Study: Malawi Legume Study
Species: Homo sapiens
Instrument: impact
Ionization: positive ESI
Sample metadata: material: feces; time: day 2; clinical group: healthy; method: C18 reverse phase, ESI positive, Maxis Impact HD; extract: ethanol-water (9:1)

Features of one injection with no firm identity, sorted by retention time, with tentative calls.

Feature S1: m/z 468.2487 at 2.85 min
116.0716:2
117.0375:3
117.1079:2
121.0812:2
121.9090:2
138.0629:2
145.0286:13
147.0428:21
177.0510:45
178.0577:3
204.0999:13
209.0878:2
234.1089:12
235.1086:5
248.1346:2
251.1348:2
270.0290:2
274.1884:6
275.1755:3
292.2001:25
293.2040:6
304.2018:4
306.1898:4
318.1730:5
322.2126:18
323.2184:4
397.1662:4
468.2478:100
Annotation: The ion is C26H34N3O5+. (p = 1.00).
Peaks:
  145.0286 C9H5O2+
  147.0428 C9H7O2+
  204.0999 C12H14NO2+
  234.1089 C8H16N3O5+
  235.1086 C15H13N3+•
  274.1884 C16H24N3O+
  275.1755 C16H23N2O2+
  292.2001 C16H26N3O2+
  318.1730 C21H22N2O+•
  468.2478 precursor

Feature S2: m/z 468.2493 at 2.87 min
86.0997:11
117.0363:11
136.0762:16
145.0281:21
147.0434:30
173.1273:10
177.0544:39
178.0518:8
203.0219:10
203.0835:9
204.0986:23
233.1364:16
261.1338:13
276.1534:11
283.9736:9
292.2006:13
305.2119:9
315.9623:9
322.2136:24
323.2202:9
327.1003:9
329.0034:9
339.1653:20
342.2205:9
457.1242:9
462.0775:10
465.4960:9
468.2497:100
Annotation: Ion formula probably C26H34N3O5+. (p = 0.59).
Peaks:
  145.0281 C9H5O2+
  147.0434 C9H7O2+
  173.1273 C8H17N2O2+
  177.0544 C10H9O3+
  203.0835 C16H11+
  233.1364 C11H21O5+
  261.1338 C15H19NO3+•
  276.1534 C11H22N3O5+
  292.2006 C16H26N3O2+
  305.2119 C22H27N+•
  322.2136 C22H28NO+
  342.2205 C25H28N+
  468.2497 precursor

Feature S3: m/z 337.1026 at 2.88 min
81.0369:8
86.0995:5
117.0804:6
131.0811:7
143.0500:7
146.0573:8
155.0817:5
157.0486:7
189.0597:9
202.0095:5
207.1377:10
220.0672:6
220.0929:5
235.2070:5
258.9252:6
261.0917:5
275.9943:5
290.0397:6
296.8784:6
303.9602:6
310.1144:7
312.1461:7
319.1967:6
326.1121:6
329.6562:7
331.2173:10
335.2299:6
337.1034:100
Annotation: The ion is C18H18NaO5+. This ion alone may not settle the call.

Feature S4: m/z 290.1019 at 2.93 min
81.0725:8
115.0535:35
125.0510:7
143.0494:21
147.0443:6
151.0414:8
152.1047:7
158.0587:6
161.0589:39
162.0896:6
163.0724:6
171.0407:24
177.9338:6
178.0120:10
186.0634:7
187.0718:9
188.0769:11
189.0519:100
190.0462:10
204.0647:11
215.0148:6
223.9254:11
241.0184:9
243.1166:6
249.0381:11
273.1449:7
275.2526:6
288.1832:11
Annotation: Ion C15H16NO5+, likely [M+H]+ of C15H15NO5; structure open. Much of the strong signal is not assigned to this ion.

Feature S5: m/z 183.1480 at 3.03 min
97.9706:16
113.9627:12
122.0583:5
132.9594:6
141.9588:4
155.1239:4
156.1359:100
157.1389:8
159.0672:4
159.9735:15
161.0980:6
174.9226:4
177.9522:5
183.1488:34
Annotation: The ion is C10H19N2O+. This scan alone may not settle the call. Much of the strong signal is not assigned to this ion.

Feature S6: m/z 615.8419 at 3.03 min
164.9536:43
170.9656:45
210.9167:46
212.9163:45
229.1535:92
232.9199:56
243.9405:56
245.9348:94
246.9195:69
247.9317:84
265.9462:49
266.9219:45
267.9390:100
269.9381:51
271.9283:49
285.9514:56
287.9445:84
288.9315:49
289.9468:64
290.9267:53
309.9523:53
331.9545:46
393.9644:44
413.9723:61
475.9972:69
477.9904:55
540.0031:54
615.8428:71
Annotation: Likely inorganic or metal-containing ion. This scan alone may not settle the call. (p = 0.78)

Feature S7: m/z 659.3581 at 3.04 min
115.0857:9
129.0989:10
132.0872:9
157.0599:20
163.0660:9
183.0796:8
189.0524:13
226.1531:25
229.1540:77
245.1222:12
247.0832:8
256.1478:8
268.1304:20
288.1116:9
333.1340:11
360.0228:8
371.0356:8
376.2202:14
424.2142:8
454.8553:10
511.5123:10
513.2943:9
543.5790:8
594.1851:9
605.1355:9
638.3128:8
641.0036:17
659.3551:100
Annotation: By mass alone: 115.0857 C5H11N2O+. Formula: undetermined. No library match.

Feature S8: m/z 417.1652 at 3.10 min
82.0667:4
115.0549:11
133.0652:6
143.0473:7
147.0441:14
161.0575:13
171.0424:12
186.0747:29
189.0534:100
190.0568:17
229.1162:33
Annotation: Ion formula probably C21H25N2O7+. (p = 0.63).
Peaks:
  133.0652 C9H9O+
  143.0473 C10H7O+
  147.0441 C9H7O2+
  171.0424 C11H7O2+
  186.0747 C8H12NO4+
  189.0534 C11H9O3+
  229.1162 C10H17N2O4+
